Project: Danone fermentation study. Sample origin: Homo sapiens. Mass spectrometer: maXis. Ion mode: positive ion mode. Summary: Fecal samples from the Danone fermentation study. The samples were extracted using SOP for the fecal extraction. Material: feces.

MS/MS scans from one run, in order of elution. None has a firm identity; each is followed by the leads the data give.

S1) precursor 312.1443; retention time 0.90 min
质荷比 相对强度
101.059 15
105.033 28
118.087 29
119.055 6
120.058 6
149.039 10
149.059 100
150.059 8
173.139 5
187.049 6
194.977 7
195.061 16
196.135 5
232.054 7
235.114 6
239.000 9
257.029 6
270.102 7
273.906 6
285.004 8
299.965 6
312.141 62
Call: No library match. Tentative formulas, best first: C15H22NO6+ 0.41. Small ions: 173.139 C7H17N4O+, 118.087 C5H12NO2+.

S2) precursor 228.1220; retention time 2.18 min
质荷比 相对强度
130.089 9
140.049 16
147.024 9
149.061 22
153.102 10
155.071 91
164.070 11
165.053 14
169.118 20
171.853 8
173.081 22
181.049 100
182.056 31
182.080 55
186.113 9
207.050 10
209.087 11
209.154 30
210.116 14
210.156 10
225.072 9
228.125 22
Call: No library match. No formula scored well. Mass differences fit C2H6O to 182.080.

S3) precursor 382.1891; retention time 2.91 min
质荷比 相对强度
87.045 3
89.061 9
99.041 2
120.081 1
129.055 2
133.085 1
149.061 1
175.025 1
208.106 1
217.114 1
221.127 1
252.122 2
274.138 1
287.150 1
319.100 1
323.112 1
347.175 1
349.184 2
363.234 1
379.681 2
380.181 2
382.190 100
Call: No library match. No formula scored well. Small ions: 129.055 C6H9O3+, 120.081 C8H10N+. Possible markers: 120.081 (phenylalanine immonium).

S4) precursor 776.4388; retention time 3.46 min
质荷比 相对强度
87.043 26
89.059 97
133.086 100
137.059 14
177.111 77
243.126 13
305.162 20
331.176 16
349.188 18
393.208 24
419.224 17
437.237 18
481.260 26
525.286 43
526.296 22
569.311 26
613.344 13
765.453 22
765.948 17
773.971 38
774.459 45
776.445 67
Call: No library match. No formula scored well. Small ions: 133.086 C6H13O3+, 89.059 C4H9O2+, 87.043 C4H7O2+. Possible markers: 133.086 (polyethylene glycol unit), 89.059 (polyethylene glycol unit).

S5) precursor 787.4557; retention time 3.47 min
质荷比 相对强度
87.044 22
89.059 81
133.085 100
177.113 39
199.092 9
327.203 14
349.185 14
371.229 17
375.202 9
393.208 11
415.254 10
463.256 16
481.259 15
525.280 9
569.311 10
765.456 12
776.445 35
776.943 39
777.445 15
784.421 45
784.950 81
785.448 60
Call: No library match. No formula scored well. Small ions: 89.059 C4H9O2+, 87.044 C4H7O2+. Possible markers: 89.059 (polyethylene glycol unit).

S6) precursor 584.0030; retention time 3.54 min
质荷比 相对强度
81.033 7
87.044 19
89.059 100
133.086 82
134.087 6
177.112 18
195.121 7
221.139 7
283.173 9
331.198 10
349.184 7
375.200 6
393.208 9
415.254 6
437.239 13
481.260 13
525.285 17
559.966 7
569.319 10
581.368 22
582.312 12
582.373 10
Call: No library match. No formula scored well. Small ions: 133.086 C6H13O3+, 89.059 C4H9O2+, 87.044 C4H7O2+. Possible markers: 133.086 (polyethylene glycol unit), 89.059 (polyethylene glycol unit).

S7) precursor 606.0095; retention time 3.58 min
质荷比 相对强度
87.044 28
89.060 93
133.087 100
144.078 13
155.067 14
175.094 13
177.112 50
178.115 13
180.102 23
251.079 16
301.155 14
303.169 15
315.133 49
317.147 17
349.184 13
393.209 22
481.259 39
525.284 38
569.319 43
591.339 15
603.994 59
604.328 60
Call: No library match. No formula scored well. Small ions: 133.087 C6H13O3+, 89.060 C4H9O2+, 87.044 C4H7O2+. Possible markers: 133.087 (polyethylene glycol unit), 89.060 (polyethylene glycol unit).

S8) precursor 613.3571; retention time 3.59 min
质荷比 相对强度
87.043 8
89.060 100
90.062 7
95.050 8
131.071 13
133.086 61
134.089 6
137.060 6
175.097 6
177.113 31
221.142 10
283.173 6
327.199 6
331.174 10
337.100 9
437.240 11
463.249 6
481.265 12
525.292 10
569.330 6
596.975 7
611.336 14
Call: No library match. No formula scored well. Small ions: 137.060 C8H9O2+, 133.086 C6H13O3+, 95.050 C6H7O+, 89.060 C4H9O2+, 87.043 C4H7O2+. Possible markers: 133.086 (polyethylene glycol unit), 89.060 (polyethylene glycol unit).

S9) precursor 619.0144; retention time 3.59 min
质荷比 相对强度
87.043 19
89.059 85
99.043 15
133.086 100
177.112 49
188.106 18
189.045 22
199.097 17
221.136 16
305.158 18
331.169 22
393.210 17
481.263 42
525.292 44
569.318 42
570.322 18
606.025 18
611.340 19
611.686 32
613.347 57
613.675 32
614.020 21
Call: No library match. No formula scored well. Small ions: 89.059 C4H9O2+, 87.043 C4H7O2+. Possible markers: 89.059 (polyethylene glycol unit).

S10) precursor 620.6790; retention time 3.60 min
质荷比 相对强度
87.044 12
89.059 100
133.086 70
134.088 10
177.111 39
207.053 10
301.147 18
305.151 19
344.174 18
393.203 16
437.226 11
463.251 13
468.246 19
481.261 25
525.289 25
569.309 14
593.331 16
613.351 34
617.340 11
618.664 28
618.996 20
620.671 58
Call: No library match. No formula scored well. Small ions: 133.086 C6H13O3+, 89.059 C4H9O2+, 87.044 C4H7O2+. Possible markers: 133.086 (polyethylene glycol unit), 89.059 (polyethylene glycol unit).

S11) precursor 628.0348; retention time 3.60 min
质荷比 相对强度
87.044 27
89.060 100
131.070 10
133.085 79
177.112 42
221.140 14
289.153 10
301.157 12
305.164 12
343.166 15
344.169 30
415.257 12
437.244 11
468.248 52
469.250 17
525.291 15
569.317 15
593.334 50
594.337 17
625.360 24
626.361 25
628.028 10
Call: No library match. No formula scored well. Small ions: 89.060 C4H9O2+, 87.044 C4H7O2+. Possible markers: 89.060 (polyethylene glycol unit).

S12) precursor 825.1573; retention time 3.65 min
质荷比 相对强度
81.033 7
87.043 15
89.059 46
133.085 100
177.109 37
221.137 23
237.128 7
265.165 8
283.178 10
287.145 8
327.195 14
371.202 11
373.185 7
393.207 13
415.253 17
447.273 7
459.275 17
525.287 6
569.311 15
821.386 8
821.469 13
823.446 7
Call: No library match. No formula scored well. Small ions: 89.059 C4H9O2+, 87.043 C4H7O2+, 81.033 C5H5O+. Possible markers: 89.059 (polyethylene glycol unit).

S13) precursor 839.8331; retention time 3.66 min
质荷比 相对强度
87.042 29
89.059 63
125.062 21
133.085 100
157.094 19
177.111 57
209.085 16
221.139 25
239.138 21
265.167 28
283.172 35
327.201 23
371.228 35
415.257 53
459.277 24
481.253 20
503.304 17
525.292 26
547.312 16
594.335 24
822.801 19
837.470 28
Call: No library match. No formula scored well. Small ions: 89.059 C4H9O2+. Possible markers: 89.059 (polyethylene glycol unit).

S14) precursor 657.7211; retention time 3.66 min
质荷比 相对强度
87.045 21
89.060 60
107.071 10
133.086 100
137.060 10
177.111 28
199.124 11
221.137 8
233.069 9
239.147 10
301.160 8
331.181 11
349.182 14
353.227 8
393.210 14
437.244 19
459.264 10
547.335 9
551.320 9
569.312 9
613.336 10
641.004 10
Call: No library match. No formula scored well. Small ions: 133.086 C6H13O3+, 89.060 C4H9O2+. Possible markers: 133.086 (polyethylene glycol unit), 89.060 (polyethylene glycol unit).

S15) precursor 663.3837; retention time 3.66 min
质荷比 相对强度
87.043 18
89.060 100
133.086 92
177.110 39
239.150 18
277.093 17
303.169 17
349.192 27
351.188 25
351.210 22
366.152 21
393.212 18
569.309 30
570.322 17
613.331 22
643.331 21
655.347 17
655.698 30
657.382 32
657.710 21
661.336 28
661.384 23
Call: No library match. No formula scored well. Small ions: 133.086 C6H13O3+, 89.060 C4H9O2+, 87.043 C4H7O2+. Possible markers: 133.086 (polyethylene glycol unit), 89.060 (polyethylene glycol unit).
